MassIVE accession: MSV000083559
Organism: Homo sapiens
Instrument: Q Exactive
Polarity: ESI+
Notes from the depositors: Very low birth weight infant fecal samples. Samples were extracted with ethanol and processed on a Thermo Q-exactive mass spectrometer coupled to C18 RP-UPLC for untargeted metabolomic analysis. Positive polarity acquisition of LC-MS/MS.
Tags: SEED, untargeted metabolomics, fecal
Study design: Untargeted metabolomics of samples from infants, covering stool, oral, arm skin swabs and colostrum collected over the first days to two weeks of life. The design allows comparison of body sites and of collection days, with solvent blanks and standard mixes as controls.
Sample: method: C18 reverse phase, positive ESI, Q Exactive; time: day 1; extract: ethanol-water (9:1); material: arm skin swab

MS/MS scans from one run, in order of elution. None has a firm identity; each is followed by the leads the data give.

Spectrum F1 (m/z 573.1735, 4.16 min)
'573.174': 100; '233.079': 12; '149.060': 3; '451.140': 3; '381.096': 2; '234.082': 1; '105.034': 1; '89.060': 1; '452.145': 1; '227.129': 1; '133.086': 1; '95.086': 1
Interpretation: Likely formula C30H30O10 ([M+Na]+, ion C30H30NaO10+).
Peak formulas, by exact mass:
  89.060 C4H9O2+
  95.086 C7H11+
  105.034 C7H5O+
  133.086 C6H13O3+
  149.060 C9H9O2+
  227.129 C12H19O4+
  233.079 C11H14NaO4+
  573.174 C30H30NaO10+ precursor
Candidates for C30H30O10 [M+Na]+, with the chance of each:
  O=C(OCCOCCOC(=O)c1ccccc1C(=O)OCCOCCOC(=O)c1ccccc1)c1ccccc1 (in silico), p=0.22
  not listed, p=0.78

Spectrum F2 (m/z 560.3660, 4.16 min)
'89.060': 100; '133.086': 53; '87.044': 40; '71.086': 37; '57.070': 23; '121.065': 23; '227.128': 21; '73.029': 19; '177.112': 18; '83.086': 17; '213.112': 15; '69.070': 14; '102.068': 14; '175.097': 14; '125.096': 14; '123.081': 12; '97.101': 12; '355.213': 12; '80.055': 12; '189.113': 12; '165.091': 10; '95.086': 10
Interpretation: Low-mass fragments fit 97.101 C7H13+, 95.086 C7H11+, 89.060 C4H9O2+, 87.044 C4H7O2+, 83.086 C6H11+, 73.029 C3H5O2+, 71.086 C5H11+, 69.070 C5H9+, 57.070 C4H9+.

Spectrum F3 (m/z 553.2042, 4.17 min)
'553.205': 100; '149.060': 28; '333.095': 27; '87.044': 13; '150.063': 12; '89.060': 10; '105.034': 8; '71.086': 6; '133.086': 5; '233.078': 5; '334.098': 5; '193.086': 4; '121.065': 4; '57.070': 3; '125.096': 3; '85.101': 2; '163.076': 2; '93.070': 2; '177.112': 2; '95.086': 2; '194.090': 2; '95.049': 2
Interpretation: Tentative composition C28H34NaO10+. A better scan would help confirm this.
Peak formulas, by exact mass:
  57.070 C4H9+
  71.086 C5H11+
  85.101 C6H13+
  87.044 C4H7O2+
  89.060 C4H9O2+
  93.070 C7H9+
  95.049 C6H7O+
  95.086 C7H11+
  105.034 C7H5O+
  121.065 C8H9O+
  125.096 C8H13O+
  133.086 C6H13O3+
  149.060 C9H9O2+
  163.076 C10H11O2+
  177.112 C8H17O4+
  193.086 C11H13O3+
  233.078 C11H14NaO4+
  333.095 C15H18NaO7+
  553.205 C28H34NaO10+ precursor

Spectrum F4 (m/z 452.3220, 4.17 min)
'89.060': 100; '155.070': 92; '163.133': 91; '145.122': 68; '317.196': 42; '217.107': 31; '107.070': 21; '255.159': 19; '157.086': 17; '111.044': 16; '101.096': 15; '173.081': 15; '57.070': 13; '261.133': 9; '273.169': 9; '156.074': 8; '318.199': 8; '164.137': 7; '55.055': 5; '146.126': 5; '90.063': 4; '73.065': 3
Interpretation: Likely Bis[2-(2-butoxyethoxy)ethyl] hexandioate, CCCCOCCOCCOC(=O)CCCCC(=O)OCCOCCOCCCC (C22H42O8, [M+NH4]+).
Peak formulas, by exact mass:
  55.055 C4H7+
  57.070 C4H9+
  89.060 C4H9O2+
  101.096 C6H13O+
  107.070 C4H11O3+
  111.044 C6H7O2+
  145.122 C8H17O2+
  155.070 C8H11O3+
  157.086 C8H13O3+
  163.133 C8H19O3+
  173.081 C8H13O4+
  217.107 C10H17O5+
Candidates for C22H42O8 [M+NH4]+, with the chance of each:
  Bis[2-(2-butoxyethoxy)ethyl] hexandioate, CCCCOCCOCCOC(=O)CCCCC(=O)OCCOCCOCCCC, p=0.71
  bis[2-(2-butoxyethoxy)ethyl] 2-propylpropanedioate, CCCCOCCOCCOC(=O)C(CCC)C(=O)OCCOCCOCCCC, p=0.03
  not listed, p=0.26

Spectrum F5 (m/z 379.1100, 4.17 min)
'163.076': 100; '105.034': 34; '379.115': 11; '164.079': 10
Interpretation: Candidate ion formulas, none certain: C12H19N4O10+, score 0.16. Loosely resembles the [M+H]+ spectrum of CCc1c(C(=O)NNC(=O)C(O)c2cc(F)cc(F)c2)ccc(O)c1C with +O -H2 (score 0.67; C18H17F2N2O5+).

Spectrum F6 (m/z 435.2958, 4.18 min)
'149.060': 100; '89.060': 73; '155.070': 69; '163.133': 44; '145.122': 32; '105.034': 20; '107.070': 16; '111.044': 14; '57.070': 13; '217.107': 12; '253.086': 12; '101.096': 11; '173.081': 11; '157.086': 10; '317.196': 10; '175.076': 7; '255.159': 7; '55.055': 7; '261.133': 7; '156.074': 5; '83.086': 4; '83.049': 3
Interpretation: [M+H]+ of C22H42O8; probably Bis[2-(2-butoxyethoxy)ethyl] hexandioate, CCCCOCCOCCOC(=O)CCCCC(=O)OCCOCCOCCCC or a near isomer.
Peak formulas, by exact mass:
  55.055 C4H7+
  57.070 C4H9+
  83.086 C6H11+
  89.060 C4H9O2+
  101.096 C6H13O+
  105.034 C7H5O+
  107.070 C4H11O3+
  111.044 C6H7O2+
  145.122 C8H17O2+
  149.060 C9H9O2+
  155.070 C8H11O3+
  157.086 C8H13O3+
  163.133 C8H19O3+
  173.081 C8H13O4+
  175.076 C11H11O2+
  217.107 C10H17O5+
  261.133 C12H21O6+
  317.196 C16H29O6+
Candidates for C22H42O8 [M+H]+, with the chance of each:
  Bis[2-(2-butoxyethoxy)ethyl] hexandioate, CCCCOCCOCCOC(=O)CCCCC(=O)OCCOCCOCCCC, p=0.41
  bis[2-[2-(2-methylpropoxy)ethoxy]ethyl] hexanedioate, CC(C)COCCOCCOC(=O)CCCCC(=O)OCCOCCOCC(C)C, p=0.03
  not listed, p=0.56

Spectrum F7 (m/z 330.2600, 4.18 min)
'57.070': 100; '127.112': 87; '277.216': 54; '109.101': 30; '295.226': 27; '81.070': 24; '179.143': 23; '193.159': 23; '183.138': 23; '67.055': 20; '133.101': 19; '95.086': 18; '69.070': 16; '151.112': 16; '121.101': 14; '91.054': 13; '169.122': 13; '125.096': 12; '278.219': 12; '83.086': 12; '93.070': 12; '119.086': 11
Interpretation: Tentative composition C16H37NNaO4+. Another ion of the same compound would help confirm this.
Peak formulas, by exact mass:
  57.070 C4H9+
  67.055 C5H7+
  69.070 C5H9+
  81.070 C6H9+
  83.086 C6H11+
  91.054 C7H7+
  93.070 C7H9+
  95.086 C7H11+
  109.101 C8H13+
  119.086 C9H11+
  121.101 C9H13+
  125.096 C8H13O+
  127.112 C8H15O+
  133.101 C10H13+
  151.112 C10H15O+
  169.122 C10H17O2+
  179.143 C12H19O+
  193.159 C13H21O+

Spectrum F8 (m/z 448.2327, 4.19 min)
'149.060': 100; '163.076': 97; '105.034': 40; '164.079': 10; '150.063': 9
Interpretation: Likely formula C24H30O7 ([M+NH4]+, ion C24H34NO7+). Class: Benzene and substituted derivatives.
Peak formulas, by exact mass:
  105.034 C7H5O+
  149.060 C9H9O2+
  163.076 C10H11O2+

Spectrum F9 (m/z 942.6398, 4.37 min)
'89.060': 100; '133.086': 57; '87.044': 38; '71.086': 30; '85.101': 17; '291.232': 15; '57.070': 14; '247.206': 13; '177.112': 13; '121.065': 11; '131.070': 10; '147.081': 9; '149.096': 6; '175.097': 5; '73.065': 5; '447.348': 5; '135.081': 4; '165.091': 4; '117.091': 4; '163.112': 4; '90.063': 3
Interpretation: [M+NH4]+ of C47H88O17; a weak lead is CCCCCCCCCc1ccc(OCCOCCOCCOCCOCCOCCOCCOCCOCCOCCOCCOCCOCCOCCOCCOCCO)cc1 or something close to it.
Peak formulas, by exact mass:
  57.070 C4H9+
  71.086 C5H11+
  73.065 C4H9O+
  85.101 C6H13+
  87.044 C4H7O2+
  89.060 C4H9O2+
  121.065 C8H9O+
  131.070 C6H11O3+
  133.086 C6H13O3+
  135.081 C9H11O+
  147.081 C10H11O+
  149.096 C10H13O+
  165.091 C10H13O2+
  175.097 C8H15O4+
  177.112 C8H17O4+
  247.206 C17H27O+
  291.232 C19H31O2+
  447.348 C28H47O4+
Candidates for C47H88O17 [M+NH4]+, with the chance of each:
  CCCCCCCCCc1ccc(OCCOCCOCCOCCOCCOCCOCCOCCOCCOCCOCCOCCOCCOCCOCCOCCO)cc1, p=0.37
  CCCCCCC(C)(C)c1ccc(OCCOCCOCCOCCOCCOCCOCCOCCOCCOCCOCCOCCOCCOCCOCCOCCO)cc1, p=0.07
  CCCCCC(C)(CC)c1ccc(OCCOCCOCCOCCOCCOCCOCCOCCOCCOCCOCCOCCOCCOCCOCCOCCO)cc1, p=0.06
  CCCC(C)(CC(C)C)c1ccc(OCCOCCOCCOCCOCCOCCOCCOCCOCCOCCOCCOCCOCCOCCOCCOCCO)cc1, p=0.06
  not listed, p=0.44

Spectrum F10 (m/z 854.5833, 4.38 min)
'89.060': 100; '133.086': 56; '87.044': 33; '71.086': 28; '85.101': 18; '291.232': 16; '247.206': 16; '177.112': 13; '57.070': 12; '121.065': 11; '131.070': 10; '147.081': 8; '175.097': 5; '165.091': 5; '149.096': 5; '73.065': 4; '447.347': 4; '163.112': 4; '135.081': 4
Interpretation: [M+NH4]+ of C43H80O15; a weak lead is CCCCCCCCCc1ccc(OCCOCCOCCOCCOCCOCCOCCOCCOCCOCCOCCOCCOCCOCCO)cc1 or something close to it. Class: Phenol ethers.
Peak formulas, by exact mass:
  57.070 C4H9+
  71.086 C5H11+
  85.101 C6H13+
  87.044 C4H7O2+
  89.060 C4H9O2+
  121.065 C8H9O+
  131.070 C6H11O3+
  133.086 C6H13O3+
  147.081 C10H11O+
  149.096 C10H13O+
  165.091 C10H13O2+
  175.097 C8H15O4+
  177.112 C8H17O4+
  247.206 C17H27O+
  291.232 C19H31O2+
Candidates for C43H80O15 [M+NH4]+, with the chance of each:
  CCCCCCCCCc1ccc(OCCOCCOCCOCCOCCOCCOCCOCCOCCOCCOCCOCCOCCOCCO)cc1, p=0.33
  CCC(C)CCC(CC)c1ccc(OCCOCCOCCOCCOCCOCCOCCOCCOCCOCCOCCOCCOCCOCCO)cc1, p=0.06
  CCCCCCC(C)(C)c1ccc(OCCOCCOCCOCCOCCOCCOCCOCCOCCOCCOCCOCCOCCOCCO)cc1, p=0.04
  not listed, p=0.57

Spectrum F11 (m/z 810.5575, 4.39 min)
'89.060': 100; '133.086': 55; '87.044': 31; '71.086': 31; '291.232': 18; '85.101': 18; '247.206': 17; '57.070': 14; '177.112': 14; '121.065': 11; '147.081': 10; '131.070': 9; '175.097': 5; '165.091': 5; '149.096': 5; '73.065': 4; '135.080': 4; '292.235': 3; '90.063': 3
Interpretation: [M+NH4]+ of C41H76O14; a weak lead is CCCCCCCCCc1ccc(OCCOCCOCCOCCOCCOCCOCCOCCOCCOCCOCCOCCOCCO)cc1 or something close to it.
Peak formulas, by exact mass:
  57.070 C4H9+
  71.086 C5H11+
  85.101 C6H13+
  87.044 C4H7O2+
  89.060 C4H9O2+
  121.065 C8H9O+
  131.070 C6H11O3+
  133.086 C6H13O3+
  147.081 C10H11O+
  149.096 C10H13O+
  165.091 C10H13O2+
  175.097 C8H15O4+
  177.112 C8H17O4+
  247.206 C17H27O+
  291.232 C19H31O2+
Candidates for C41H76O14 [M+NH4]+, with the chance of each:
  CCCCCCCCCc1ccc(OCCOCCOCCOCCOCCOCCOCCOCCOCCOCCOCCOCCOCCO)cc1, p=0.23
  CCCCCCC(C)(C)c1ccc(OCCOCCOCCOCCOCCOCCOCCOCCOCCOCCOCCOCCOCCO)cc1, p=0.05
  CCC(C)CCC(CC)c1ccc(OCCOCCOCCOCCOCCOCCOCCOCCOCCOCCOCCOCCOCCO)cc1, p=0.05
  CCCCCC(C)(CC)c1ccc(OCCOCCOCCOCCOCCOCCOCCOCCOCCOCCOCCOCCOCCO)cc1, p=0.03
  not listed, p=0.64

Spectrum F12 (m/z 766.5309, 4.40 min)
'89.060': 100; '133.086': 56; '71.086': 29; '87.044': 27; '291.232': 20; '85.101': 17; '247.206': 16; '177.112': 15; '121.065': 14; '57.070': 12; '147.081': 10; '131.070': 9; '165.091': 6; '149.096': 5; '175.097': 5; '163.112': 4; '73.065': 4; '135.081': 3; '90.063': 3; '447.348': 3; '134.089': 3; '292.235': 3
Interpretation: [M+NH4]+ of C39H72O13; a weak lead is CCCCCCCCCc1ccc(OCCOCCOCCOCCOCCOCCOCCOCCOCCOCCOCCOCCO)cc1 or something close to it. Class: Phenol ethers.
Peak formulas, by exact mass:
  57.070 C4H9+
  71.086 C5H11+
  85.101 C6H13+
  87.044 C4H7O2+
  89.060 C4H9O2+
  121.065 C8H9O+
  131.070 C6H11O3+
  133.086 C6H13O3+
  147.081 C10H11O+
  149.096 C10H13O+
  165.091 C10H13O2+
  175.097 C8H15O4+
  177.112 C8H17O4+
  247.206 C17H27O+
  291.232 C19H31O2+
Candidates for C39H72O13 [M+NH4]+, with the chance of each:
  CCCCCCCCCc1ccc(OCCOCCOCCOCCOCCOCCOCCOCCOCCOCCOCCOCCO)cc1, p=0.34
  CCCCCCC(C)(C)c1ccc(OCCOCCOCCOCCOCCOCCOCCOCCOCCOCCOCCOCCO)cc1, p=0.10
  CCC(C)CCC(CC)c1ccc(OCCOCCOCCOCCOCCOCCOCCOCCOCCOCCOCCOCCO)cc1, p=0.06
  CCCCC(CCCC)c1ccc(OCCOCCOCCOCCOCCOCCOCCOCCOCCOCCOCCOCCO)cc1, p=0.03
  not listed, p=0.47

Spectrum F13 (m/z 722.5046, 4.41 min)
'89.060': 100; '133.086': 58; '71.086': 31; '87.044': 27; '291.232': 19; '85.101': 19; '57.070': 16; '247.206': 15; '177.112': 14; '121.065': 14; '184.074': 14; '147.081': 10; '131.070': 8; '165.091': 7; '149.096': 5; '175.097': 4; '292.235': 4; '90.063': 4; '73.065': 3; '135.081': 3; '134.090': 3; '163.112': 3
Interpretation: [M+NH4]+ of C37H68O12; a weak lead is CCCCCCCCCc1ccc(OCCOCCOCCOCCOCCOCCOCCOCCOCCOCCOCCO)cc1 or something close to it.
Peak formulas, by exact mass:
  57.070 C4H9+
  71.086 C5H11+
  85.101 C6H13+
  87.044 C4H7O2+
  89.060 C4H9O2+
  121.065 C8H9O+
  131.070 C6H11O3+
  133.086 C6H13O3+
  147.081 C10H11O+
  149.096 C10H13O+
  165.091 C10H13O2+
  175.097 C8H15O4+
  177.112 C8H17O4+
  184.074 C9H12O4+•
  247.206 C17H27O+
  291.232 C19H31O2+
Candidates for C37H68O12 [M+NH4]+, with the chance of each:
  CCCCCCCCCc1ccc(OCCOCCOCCOCCOCCOCCOCCOCCOCCOCCOCCO)cc1, p=0.37
  CCCCCCC(C)(C)c1ccc(OCCOCCOCCOCCOCCOCCOCCOCCOCCOCCOCCO)cc1, p=0.11
  CCC(C)CCC(CC)c1ccc(OCCOCCOCCOCCOCCOCCOCCOCCOCCOCCOCCO)cc1, p=0.06
  not listed, p=0.46

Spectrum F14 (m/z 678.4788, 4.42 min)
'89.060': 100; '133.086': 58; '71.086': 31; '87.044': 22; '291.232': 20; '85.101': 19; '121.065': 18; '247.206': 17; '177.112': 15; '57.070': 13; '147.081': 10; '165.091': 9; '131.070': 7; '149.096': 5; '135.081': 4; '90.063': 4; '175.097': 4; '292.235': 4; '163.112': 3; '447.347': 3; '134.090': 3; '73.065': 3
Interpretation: [M+NH4]+ of C35H64O11; a weak lead is CCCCCCCCCc1ccc(OCCOCCOCCOCCOCCOCCOCCOCCOCCOCCO)cc1 or something close to it.
Peak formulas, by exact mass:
  57.070 C4H9+
  71.086 C5H11+
  85.101 C6H13+
  87.044 C4H7O2+
  89.060 C4H9O2+
  121.065 C8H9O+
  131.070 C6H11O3+
  133.086 C6H13O3+
  135.081 C9H11O+
  147.081 C10H11O+
  149.096 C10H13O+
  165.091 C10H13O2+
  177.112 C8H17O4+
  247.206 C17H27O+
  291.232 C19H31O2+
Candidates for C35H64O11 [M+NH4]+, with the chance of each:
  CCCCCCCCCc1ccc(OCCOCCOCCOCCOCCOCCOCCOCCOCCOCCO)cc1, p=0.18
  CCCCCCC(C)(C)c1ccc(OCCOCCOCCOCCOCCOCCOCCOCCOCCOCCO)cc1, p=0.14
  CC(C)CC(C)CC(C)c1ccc(OCCOCCOCCOCCOCCOCCOCCOCCOCCOCCO)cc1, p=0.06
  not listed, p=0.62

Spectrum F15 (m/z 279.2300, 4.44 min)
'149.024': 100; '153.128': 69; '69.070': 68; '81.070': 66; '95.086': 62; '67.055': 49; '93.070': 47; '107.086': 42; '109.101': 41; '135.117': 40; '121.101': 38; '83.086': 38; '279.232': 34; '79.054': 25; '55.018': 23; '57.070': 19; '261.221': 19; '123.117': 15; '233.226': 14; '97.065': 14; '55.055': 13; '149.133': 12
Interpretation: The ion is C18H31O2+. Class: Fatty Acyls.
Peak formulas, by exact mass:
  55.018 C3H3O+
  55.055 C4H7+
  57.070 C4H9+
  67.055 C5H7+
  69.070 C5H9+
  79.054 C6H7+
  81.070 C6H9+
  83.086 C6H11+
  93.070 C7H9+
  95.086 C7H11+
  97.065 C6H9O+
  107.086 C8H11+
  109.101 C8H13+
  121.101 C9H13+
  123.117 C9H15+
  135.117 C10H15+
  149.133 C11H17+
  153.128 C10H17O+
  233.226 C17H29+ loss of CH2O2
  261.221 C18H29O+ loss of H2O
  279.232 C18H31O2+ precursor

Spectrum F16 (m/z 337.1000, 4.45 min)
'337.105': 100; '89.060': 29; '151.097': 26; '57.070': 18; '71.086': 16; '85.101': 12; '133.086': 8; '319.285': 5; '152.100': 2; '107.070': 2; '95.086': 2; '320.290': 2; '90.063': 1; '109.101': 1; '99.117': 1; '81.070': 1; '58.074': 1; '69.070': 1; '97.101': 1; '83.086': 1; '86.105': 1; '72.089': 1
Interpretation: Low-mass fragments fit 107.070 C4H11O3+, 95.086 C7H11+, 89.060 C4H9O2+, 85.101 C6H13+, 71.086 C5H11+, 57.070 C4H9+.

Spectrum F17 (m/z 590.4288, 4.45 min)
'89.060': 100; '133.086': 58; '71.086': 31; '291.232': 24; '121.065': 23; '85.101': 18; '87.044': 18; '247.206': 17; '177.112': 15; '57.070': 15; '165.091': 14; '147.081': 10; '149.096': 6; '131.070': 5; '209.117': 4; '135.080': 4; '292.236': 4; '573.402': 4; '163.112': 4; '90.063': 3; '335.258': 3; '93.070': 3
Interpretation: [M+NH4]+ of C31H56O9; a weak lead is CCCCCCCCCc1ccc(OCCOCCOCCOCCOCCOCCOCCOCCO)cc1 or something close to it. Class: Phenol ethers.
Peak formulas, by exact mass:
  57.070 C4H9+
  71.086 C5H11+
  85.101 C6H13+
  87.044 C4H7O2+
  121.065 C8H9O+
  131.070 C6H11O3+
  135.080 C9H11O+
  147.081 C10H11O+
  149.096 C10H13O+
  165.091 C10H13O2+
  209.117 C12H17O3+
  247.206 C17H27O+
  291.232 C19H31O2+
Candidates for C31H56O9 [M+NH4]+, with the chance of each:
  CCCCCCCCCc1ccc(OCCOCCOCCOCCOCCOCCOCCOCCO)cc1, p=0.30
  CCCCCCC(C)(C)c1ccc(OCCOCCOCCOCCOCCOCCOCCOCCO)cc1, p=0.20
  not listed, p=0.50

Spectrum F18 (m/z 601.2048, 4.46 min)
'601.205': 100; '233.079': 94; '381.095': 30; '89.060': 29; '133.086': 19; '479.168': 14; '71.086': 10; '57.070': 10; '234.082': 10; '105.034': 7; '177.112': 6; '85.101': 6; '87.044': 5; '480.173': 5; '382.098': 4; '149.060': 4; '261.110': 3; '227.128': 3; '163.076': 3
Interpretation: Likely formula C32H34O10 ([M+Na]+, ion C32H34NaO10+). Another ion of the same compound would help confirm this.
Peak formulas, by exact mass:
  57.070 C4H9+
  71.086 C5H11+
  85.101 C6H13+
  87.044 C4H7O2+
  89.060 C4H9O2+
  105.034 C7H5O+
  133.086 C6H13O3+
  149.060 C9H9O2+
  177.112 C8H17O4+
  233.079 C11H14NaO4+
  601.205 C32H34NaO10+ precursor

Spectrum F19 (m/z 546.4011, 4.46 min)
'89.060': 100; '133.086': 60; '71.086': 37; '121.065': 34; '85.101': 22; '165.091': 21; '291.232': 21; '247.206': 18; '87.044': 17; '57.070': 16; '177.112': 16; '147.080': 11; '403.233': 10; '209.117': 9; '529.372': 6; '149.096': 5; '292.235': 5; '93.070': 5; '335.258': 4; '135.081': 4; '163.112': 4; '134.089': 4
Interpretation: [M+NH4]+ of C29H52O8; a weak lead is CCCCCCCCCc1ccc(OCCOCCOCCOCCOCCOCCOCCO)cc1 or something close to it. Class: Benzene and substituted derivatives.
Peak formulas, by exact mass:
  57.070 C4H9+
  71.086 C5H11+
  85.101 C6H13+
  87.044 C4H7O2+
  93.070 C7H9+
  121.065 C8H9O+
  135.081 C9H11O+
  147.080 C10H11O+
  149.096 C10H13O+
  163.112 C11H15O+
  165.091 C10H13O2+
  209.117 C12H17O3+
  247.206 C17H27O+
  291.232 C19H31O2+
  403.233 C20H35O8+
  529.372 C29H53O8+ loss of NH3
Candidates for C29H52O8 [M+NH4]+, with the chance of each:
  CCCCCCCCCc1ccc(OCCOCCOCCOCCOCCOCCOCCO)cc1, p=0.22
  CCCCCCC(C)(C)c1ccc(OCCOCCOCCOCCOCCOCCOCCO)cc1, p=0.18
  not listed, p=0.60

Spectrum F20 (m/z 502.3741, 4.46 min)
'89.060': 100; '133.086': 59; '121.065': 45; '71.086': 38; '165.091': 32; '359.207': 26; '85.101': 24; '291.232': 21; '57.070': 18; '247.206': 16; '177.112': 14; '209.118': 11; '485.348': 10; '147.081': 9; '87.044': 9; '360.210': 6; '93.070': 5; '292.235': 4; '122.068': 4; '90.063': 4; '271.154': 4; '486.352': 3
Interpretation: [M+NH4]+ of C27H48O7; a weak lead is CCCCCCCCCc1ccc(OCCOCCOCCOCCOCCOCCO)cc1 or something close to it. Class: Benzene and substituted derivatives.
Peak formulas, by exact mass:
  57.070 C4H9+
  71.086 C5H11+
  85.101 C6H13+
  87.044 C4H7O2+
  93.070 C7H9+
  121.065 C8H9O+
  147.081 C10H11O+
  165.091 C10H13O2+
  209.118 C12H17O3+
  247.206 C17H27O+
  359.207 C18H31O7+
  485.348 C27H49O7+ loss of NH3
Candidates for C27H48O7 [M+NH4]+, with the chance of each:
  CCCCCCC(C)(C)c1ccc(OCCOCCOCCOCCOCCOCCO)cc1, p=0.21
  CCCCCCCCCc1ccc(OCCOCCOCCOCCOCCOCCO)cc1, p=0.14
  not listed, p=0.65

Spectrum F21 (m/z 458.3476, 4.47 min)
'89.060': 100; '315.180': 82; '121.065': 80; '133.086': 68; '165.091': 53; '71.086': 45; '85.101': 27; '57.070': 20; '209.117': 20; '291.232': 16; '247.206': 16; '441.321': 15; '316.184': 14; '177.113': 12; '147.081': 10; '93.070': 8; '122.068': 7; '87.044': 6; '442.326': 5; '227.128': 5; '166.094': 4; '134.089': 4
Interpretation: [M+NH4]+ of C25H44O6; a weak lead is CCCCCCCCCc1ccc(OCCOCCOCCOCCOCCO)cc1 or something close to it. Class: Benzene and substituted derivatives.
Peak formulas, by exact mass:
  57.070 C4H9+
  71.086 C5H11+
  85.101 C6H13+
  87.044 C4H7O2+
  93.070 C7H9+
  121.065 C8H9O+
  147.081 C10H11O+
  165.091 C10H13O2+
  209.117 C12H17O3+
  227.128 C12H19O4+
  247.206 C17H27O+
  315.180 C16H27O6+
  441.321 C25H45O6+ loss of NH3
Candidates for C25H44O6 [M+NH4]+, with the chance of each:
  CCCCCCC(C)(C)c1ccc(OCCOCCOCCOCCOCCO)cc1, p=0.28
  CCCCCCCCCc1ccc(OCCOCCOCCOCCOCCO)cc1, p=0.14
  not listed, p=0.58

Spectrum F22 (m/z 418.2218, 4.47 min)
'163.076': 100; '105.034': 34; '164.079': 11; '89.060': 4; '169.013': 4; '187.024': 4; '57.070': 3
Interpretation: Likely formula C23H28O6 ([M+NH4]+, ion C23H32NO6+). Class: Benzene and substituted derivatives.
Peak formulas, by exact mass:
  105.034 C7H5O+
  163.076 C10H11O2+
  169.013 C7H5O5+
Candidates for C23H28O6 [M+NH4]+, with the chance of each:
  2-[2-(2-benzoyloxypropoxy)propoxy]propyl benzoate, CC(COC(=O)c1ccccc1)OCC(C)OCC(C)OC(=O)c1ccccc1, p=0.49
  3-[3-(3-benzoyloxypropoxy)propoxy]propyl benzoate, O=C(OCCCOCCCOCCCOC(=O)c1ccccc1)c1ccccc1, p=0.06
  CC(COC(=O)c1ccccc1)OCC(C)OC(C)COC(=O)c1ccccc1 (in silico), p=0.03
  not listed, p=0.42
